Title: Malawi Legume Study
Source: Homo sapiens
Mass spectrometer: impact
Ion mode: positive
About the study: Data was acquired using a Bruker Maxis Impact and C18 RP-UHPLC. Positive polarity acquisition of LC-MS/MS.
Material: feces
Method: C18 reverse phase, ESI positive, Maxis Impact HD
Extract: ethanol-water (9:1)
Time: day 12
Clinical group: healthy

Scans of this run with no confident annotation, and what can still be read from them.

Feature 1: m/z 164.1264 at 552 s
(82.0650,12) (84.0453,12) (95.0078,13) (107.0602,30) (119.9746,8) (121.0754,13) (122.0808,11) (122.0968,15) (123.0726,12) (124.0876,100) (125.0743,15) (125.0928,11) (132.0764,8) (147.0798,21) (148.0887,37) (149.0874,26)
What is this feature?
By mass alone: 122.0808 C4H12NO3+. No confident formula. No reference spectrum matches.

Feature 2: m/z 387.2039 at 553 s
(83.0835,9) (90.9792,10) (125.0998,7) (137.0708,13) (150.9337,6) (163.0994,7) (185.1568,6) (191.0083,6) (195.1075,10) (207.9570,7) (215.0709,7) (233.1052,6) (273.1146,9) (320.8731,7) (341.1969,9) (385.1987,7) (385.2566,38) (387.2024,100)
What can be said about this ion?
Neutral losses: CH2O2 to 341.1969. No confident formula. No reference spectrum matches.

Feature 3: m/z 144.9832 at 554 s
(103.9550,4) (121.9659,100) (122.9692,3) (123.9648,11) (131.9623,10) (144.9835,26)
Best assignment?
Tentative composition C5H2N2NaS+. A better scan would help confirm this. Some main peaks are unassigned, so the spectrum may be mixed.

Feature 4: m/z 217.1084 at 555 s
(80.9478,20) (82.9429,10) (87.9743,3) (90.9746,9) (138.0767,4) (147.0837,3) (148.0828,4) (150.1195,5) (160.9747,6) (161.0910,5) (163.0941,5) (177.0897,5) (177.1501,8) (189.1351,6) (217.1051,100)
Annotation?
Likely inorganic or metal-containing ion. A better scan would help confirm this. Estimated probability 0.75.

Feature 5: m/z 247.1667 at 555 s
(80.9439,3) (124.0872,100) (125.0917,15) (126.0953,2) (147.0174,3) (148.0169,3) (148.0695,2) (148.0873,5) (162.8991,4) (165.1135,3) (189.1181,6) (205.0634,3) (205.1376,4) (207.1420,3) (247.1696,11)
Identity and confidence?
Tentative composition C12H19N6+. A better scan would help confirm this. Estimated probability 0.84.

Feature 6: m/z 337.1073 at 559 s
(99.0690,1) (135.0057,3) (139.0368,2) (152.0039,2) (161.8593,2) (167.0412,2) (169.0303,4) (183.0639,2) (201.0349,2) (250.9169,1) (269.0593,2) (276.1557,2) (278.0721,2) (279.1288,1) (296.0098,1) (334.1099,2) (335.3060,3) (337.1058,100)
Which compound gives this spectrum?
Tentative composition C20H17O5+. A better scan would help confirm this.

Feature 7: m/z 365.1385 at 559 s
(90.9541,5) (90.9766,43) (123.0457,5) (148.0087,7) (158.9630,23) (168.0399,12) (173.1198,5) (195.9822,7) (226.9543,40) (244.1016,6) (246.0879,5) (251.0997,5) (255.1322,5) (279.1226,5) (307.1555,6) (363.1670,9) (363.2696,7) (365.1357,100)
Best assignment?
Tentative composition C20H22NaO5+. A better scan would help confirm this.

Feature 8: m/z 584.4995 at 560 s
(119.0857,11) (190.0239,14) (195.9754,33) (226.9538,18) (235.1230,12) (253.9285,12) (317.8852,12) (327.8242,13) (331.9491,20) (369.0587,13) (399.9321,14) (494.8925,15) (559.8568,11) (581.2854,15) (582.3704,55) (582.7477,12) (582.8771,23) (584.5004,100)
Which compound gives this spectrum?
Composition C36H67NNaO3+; not identified further. Another ion of the same compound would help confirm this. Some main peaks are unassigned, so the spectrum may be mixed.

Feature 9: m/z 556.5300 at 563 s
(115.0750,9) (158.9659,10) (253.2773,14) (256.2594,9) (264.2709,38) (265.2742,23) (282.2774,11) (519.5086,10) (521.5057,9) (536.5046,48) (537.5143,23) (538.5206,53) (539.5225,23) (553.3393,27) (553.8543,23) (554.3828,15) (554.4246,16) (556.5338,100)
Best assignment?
Neutral losses: H2O to 538.5206. A weak lead: Cer 34:0;O3, C34H69NO4, [M+H]+.

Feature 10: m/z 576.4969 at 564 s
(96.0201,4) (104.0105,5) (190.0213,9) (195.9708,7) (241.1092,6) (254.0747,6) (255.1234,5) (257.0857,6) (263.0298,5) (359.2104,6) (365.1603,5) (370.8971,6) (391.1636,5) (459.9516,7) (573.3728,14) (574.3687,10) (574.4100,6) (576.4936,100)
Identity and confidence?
Composition C34H67NNaO4+; not identified further. Another ion of the same compound would help confirm this.

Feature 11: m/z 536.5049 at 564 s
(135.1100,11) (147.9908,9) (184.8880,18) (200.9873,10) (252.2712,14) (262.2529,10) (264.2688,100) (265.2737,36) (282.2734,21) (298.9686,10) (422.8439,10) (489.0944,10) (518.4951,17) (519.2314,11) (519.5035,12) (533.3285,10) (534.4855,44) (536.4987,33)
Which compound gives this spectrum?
Neutral losses: H2O to 518.4951. Likely the lipid Cer 34:2;O2 (C34H65NO3, [M+H]+).

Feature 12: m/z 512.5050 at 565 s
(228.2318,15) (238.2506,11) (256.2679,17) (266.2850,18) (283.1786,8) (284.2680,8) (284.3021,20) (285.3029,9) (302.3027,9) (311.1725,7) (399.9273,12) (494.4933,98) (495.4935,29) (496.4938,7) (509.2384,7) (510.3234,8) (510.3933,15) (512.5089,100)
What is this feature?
Neutral losses: H2O to 494.4933. Candidate ion formulas, none certain: C32H66NO3+ (29% of fragment height). If right, neutral C32H65NO3, [M+H]+. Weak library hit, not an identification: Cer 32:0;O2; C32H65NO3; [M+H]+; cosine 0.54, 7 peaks.

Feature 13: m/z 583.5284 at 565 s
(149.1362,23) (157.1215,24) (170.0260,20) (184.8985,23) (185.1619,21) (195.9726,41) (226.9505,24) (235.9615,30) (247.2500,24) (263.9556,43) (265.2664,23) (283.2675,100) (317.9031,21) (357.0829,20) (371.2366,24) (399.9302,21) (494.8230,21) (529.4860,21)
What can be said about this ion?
Composition C36H71O5+; not identified further. A better scan would help confirm this. Some main peaks are unassigned, so the spectrum may be mixed.

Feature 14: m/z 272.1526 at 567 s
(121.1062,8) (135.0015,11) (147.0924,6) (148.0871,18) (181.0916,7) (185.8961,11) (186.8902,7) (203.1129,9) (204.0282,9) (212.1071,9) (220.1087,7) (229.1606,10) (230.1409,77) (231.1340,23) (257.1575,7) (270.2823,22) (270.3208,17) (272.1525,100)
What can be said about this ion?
Neutral losses: C2H2O to 230.1409. No confident formula. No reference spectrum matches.

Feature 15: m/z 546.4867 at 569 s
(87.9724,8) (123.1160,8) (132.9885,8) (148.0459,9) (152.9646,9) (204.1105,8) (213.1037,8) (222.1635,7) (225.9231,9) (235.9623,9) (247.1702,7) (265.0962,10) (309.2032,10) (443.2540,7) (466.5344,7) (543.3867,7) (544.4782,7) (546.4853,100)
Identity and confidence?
Composition C33H65NNaO3+; not identified further. Another ion of the same compound would help confirm this.
